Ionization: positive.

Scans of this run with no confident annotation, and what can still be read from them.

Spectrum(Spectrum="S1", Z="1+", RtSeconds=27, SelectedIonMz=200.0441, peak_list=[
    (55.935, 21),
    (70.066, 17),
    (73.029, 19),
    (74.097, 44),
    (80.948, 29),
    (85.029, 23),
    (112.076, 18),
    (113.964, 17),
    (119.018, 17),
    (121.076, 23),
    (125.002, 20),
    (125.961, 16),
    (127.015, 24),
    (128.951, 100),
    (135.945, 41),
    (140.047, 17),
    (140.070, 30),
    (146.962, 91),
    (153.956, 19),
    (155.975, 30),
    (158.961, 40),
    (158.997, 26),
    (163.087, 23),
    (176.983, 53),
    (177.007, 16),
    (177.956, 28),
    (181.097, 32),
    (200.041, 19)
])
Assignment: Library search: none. Formula: undetermined. By mass alone: 121.076 C7H9N2+.

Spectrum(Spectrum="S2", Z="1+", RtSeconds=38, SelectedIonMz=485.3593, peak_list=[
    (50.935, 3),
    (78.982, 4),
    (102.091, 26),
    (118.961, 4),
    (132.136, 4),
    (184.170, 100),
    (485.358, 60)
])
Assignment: Tentatively CC1(C)CC(OC(=O)CCC(=O)OC2CC(C)(C)N(CCO)C(C)(C)C2)CC(C)(C)N1CCO (C26H48N2O6, [M+H]+). A better scan would help confirm this.
Chance of each structure for C26H48N2O6 [M+H]+: CC1(C)CC(OC(=O)CCC(=O)OC2CC(C)(C)N(CCO)C(C)(C)C2)CC(C)(C)N1CCO: 57%; CCON1C(C)(C)CC(OC(=O)CCC(=O)OC2CC(C)(C)N(OCC)C(C)(C)C2)CC1(C)C: 4%; not listed: 39%
Peak formulas, by exact mass: 102.091: C5H12NO+; 184.170: C11H22NO+; 485.358: C26H49N2O6+ (precursor)

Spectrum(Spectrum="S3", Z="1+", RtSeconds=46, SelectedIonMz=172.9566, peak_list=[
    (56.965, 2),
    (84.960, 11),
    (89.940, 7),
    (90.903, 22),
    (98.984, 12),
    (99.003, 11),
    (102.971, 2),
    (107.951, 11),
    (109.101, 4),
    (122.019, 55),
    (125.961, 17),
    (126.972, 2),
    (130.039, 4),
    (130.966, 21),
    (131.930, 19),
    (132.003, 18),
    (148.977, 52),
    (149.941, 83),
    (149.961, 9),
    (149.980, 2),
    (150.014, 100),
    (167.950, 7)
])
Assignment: Likely inorganic or metal-containing ion.
